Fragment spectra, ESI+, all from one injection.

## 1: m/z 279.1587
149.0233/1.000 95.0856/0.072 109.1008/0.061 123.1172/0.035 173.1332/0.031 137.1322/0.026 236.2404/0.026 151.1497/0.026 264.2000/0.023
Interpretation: Tentatively Dibutyl phthalate, CCCCOC(=O)c1ccccc1C(=O)OCCCC or a related isomer (C16H22O4, [M+H]+). Elutes at 6.8 min.
Peak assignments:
- 149.0233 C8H5O3+ (C8H18O lost)
- 109.1008 C8H13+ (C8H10O4 lost)
- 95.0856 C7H11+ (C9H12O4 lost)
Candidates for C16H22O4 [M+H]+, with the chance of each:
- Dibutyl phthalate, CCCCOC(=O)c1ccccc1C(=O)OCCCC (0.51)
- Diisobutyl phthalate, CC(C)COC(=O)c1ccccc1C(=O)OCC(C)C (0.07)
- MEHP, CCCCC(CC)COC(=O)c1ccccc1C(=O)O (0.05)
- not listed (0.37)

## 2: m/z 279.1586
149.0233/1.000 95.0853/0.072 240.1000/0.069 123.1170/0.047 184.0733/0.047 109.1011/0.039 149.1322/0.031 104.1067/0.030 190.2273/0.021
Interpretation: Tentatively Dibutyl phthalate, CCCCOC(=O)c1ccccc1C(=O)OCCCC or a related isomer (C16H22O4, [M+H]+). Class: Benzene and substituted derivatives. Elutes at 6.7 min.
Peak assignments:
- 149.0233 C8H5O3+ (C8H18O lost)
- 123.1170 C9H15+ (C7H8O4 lost)
- 95.0853 C7H11+ (C9H12O4 lost)
Candidates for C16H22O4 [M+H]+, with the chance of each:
- Dibutyl phthalate, CCCCOC(=O)c1ccccc1C(=O)OCCCC (0.51)
- Diisobutyl phthalate, CC(C)COC(=O)c1ccccc1C(=O)OCC(C)C (0.07)
- MEHP, CCCCC(CC)COC(=O)c1ccccc1C(=O)O (0.05)
- not listed (0.37)

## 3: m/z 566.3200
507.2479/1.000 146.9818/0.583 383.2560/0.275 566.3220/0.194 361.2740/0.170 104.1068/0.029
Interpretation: Likely the lipid LPC 20:4 (C28H50NO7P, [M+Na]+). Elutes at 6.6 min.
Peak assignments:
- 566.3220 C28H50NNaO7P+ (precursor)
- 507.2479 C25H41NaO7P+ (C3H9N lost)
- 361.2740 C23H37O3+
- 146.9818 C2H5NaO4P+

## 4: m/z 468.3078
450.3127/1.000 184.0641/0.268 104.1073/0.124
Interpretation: Tentative composition C22H47NO7P+. Much of the strong signal is not assigned to this ion. Elutes at 6.3 min.

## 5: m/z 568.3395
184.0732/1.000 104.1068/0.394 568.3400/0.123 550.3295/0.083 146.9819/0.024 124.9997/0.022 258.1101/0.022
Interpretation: Likely the lipid LPC 22:6 (C30H50NO7P, [M+H]+). Elutes at 6.6 min.
Peak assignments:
- 568.3400 C30H51NO7P+ (precursor)
- 550.3295 C30H49NO6P+ (H2O lost)
- 184.0732 C5H15NO4P+
- 104.1068 C5H14NO+

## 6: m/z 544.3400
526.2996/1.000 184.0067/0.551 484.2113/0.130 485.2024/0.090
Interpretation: Tentative composition C28H51NO7P+. A better scan would help confirm this. Much of the strong signal is not assigned to this ion. Elutes at 6.7 min.

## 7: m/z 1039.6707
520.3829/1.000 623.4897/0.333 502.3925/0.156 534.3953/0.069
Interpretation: Tentative composition C52H101N2O14P2+. A better scan would help confirm this. Much of the strong signal is not assigned to this ion. Elutes at 6.9 min.

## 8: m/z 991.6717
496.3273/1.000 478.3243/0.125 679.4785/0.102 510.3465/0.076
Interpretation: Tentative composition C48H101N2O14P2+. A better scan would help confirm this. Elutes at 7.4 min.
Peak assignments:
- 679.4785 C31H73N2O9P2+
- 510.3465 C25H54NO5P2+
- 496.3273 C27H46NO7+

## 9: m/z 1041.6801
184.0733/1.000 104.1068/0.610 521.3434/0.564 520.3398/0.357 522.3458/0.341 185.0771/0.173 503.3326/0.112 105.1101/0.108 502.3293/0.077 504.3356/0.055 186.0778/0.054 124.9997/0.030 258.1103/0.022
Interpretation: Tentative composition C52H101N2O14P2+. The selected precursor is its M+2 isotope peak. Elutes at 6.9 min.

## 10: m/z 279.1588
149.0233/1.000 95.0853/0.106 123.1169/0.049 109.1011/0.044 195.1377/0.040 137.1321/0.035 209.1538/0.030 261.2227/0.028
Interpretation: Tentatively Dibutyl phthalate, CCCCOC(=O)c1ccccc1C(=O)OCCCC or a related isomer (C16H22O4, [M+H]+). Class: Benzene and substituted derivatives. Elutes at 6.3 min.
Peak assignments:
- 195.1377 C12H19O2+ (C4H4O2 lost)
- 149.0233 C8H5O3+ (C8H18O lost)
- 123.1169 C9H15+ (C7H8O4 lost)
- 109.1011 C8H13+ (C8H10O4 lost)
- 95.0853 C7H11+ (C9H12O4 lost)
Candidates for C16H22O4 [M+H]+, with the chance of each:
- Dibutyl phthalate, CCCCOC(=O)c1ccccc1C(=O)OCCCC (0.51)
- Diisobutyl phthalate, CC(C)COC(=O)c1ccccc1C(=O)OCC(C)C (0.07)
- MEHP, CCCCC(CC)COC(=O)c1ccccc1C(=O)O (0.05)
- not listed (0.37)

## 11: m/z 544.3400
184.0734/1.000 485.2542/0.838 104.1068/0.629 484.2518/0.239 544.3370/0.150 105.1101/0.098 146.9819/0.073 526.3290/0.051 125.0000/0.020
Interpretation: Likely the lipid LPC 20:4 (C28H50NO7P, [M+H]+). Elutes at 7.0 min.
Peak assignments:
- 544.3370 C28H51NO7P+ (precursor)
- 526.3290 C28H49NO6P+ (H2O lost)
- 184.0734 C5H15NO4P+
- 104.1068 C5H14NO+

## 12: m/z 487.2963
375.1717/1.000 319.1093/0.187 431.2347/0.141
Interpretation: Tentatively CC(C)(C)c1cc2c(c(C(C)(C)C)c1)OP(=O)(O)Oc1c(cc(C(C)(C)C)cc1C(C)(C)C)C2 (C29H43O4P, [M+H]+). Class: Organic phosphoric acids and derivatives. Elutes at 6.2 min.
Peak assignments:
- 431.2347 C25H36O4P+ (C4H8 lost)
- 375.1717 C21H28O4P+ (C8H16 lost)
- 319.1093 C17H20O4P+ (C12H24 lost)
Candidates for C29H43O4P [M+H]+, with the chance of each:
- CC(C)(C)c1cc2c(c(C(C)(C)C)c1)OP(=O)(O)Oc1c(cc(C(C)(C)C)cc1C(C)(C)C)C2 (0.54)
- CC(C)(C)c1ccc2c(C(C)(C)C)c1Cc1c(C(C)(C)C)ccc(c1C(C)(C)C)OP(=O)(O)O2 (0.04)
- COP1(=O)Oc2c(cc(C(C)(C)C)cc2C(C)(C)C)-c2cc(C(C)(C)C)cc(C(C)(C)C)c2O1 (0.04)
- CC(C)(C)c1cc2c(c(C(C)(C)C)c1)Cc1c(cc(C(C)(C)C)cc1C(C)(C)C)OP(=O)(O)O2 (0.04)
- not listed (0.34)

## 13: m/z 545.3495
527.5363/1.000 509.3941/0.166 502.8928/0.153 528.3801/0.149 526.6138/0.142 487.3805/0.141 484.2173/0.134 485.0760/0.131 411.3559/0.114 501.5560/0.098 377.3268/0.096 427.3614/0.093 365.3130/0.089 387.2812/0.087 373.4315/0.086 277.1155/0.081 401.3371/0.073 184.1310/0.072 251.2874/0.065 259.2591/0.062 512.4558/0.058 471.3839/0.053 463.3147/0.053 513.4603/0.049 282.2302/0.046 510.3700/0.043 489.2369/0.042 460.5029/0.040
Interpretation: Tentative composition C31H50N2O4P+. Another ion of the same compound would help confirm this. Much of the strong signal is not assigned to this ion. Elutes at 6.3 min.

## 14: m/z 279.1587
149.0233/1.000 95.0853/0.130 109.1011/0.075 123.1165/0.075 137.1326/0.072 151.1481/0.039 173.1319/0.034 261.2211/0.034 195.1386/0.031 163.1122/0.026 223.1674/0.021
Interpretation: Tentatively Dibutyl phthalate, CCCCOC(=O)c1ccccc1C(=O)OCCCC or a related isomer (C16H22O4, [M+H]+). Class: Benzene and substituted derivatives. Elutes at 7.2 min.
Peak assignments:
- 149.0233 C8H5O3+ (C8H18O lost)
- 137.1326 C10H17+ (C6H6O4 lost)
- 123.1165 C9H15+ (C7H8O4 lost)
- 109.1011 C8H13+ (C8H10O4 lost)
- 95.0853 C7H11+ (C9H12O4 lost)
Candidates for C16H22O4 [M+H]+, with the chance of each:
- Dibutyl phthalate, CCCCOC(=O)c1ccccc1C(=O)OCCCC (0.51)
- Diisobutyl phthalate, CC(C)COC(=O)c1ccccc1C(=O)OCC(C)C (0.07)
- MEHP, CCCCC(CC)COC(=O)c1ccccc1C(=O)O (0.05)
- not listed (0.37)

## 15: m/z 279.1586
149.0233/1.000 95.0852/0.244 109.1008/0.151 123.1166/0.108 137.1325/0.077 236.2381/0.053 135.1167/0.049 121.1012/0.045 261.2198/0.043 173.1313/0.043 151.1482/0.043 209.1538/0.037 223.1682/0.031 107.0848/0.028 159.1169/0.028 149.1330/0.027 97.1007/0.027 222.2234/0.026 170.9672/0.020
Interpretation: Ion C16H23O4+, likely [M+H]+ of C16H22O4; structure open. Elutes at 7.4 min.
Peak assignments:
- 151.1482 C11H19+ (C5H4O4 lost)
- 149.0233 C8H5O3+ (C8H18O lost)
- 137.1325 C10H17+ (C6H6O4 lost)
- 135.1167 C10H15+ (C6H8O4 lost)
- 123.1166 C9H15+ (C7H8O4 lost)
- 121.1012 C9H13+ (C7H10O4 lost)
- 109.1008 C8H13+ (C8H10O4 lost)
- 95.0852 C7H11+ (C9H12O4 lost)
Candidates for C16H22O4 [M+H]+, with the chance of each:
- Dibutyl phthalate, CCCCOC(=O)c1ccccc1C(=O)OCCCC (0.30)
- Diisobutyl phthalate, CC(C)COC(=O)c1ccccc1C(=O)OCC(C)C (0.07)
- MEHP, CCCCC(CC)COC(=O)c1ccccc1C(=O)O (0.05)
- not listed (0.58)

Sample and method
Organism or sample type: Homo sapiens
Acquired on: LTQ Velos ETD
Preparation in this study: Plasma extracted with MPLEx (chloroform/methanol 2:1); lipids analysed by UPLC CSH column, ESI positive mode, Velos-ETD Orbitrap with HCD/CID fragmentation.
Material: blood plasma
Method: LC-MS/MS lipidomics, positive mode
Clinical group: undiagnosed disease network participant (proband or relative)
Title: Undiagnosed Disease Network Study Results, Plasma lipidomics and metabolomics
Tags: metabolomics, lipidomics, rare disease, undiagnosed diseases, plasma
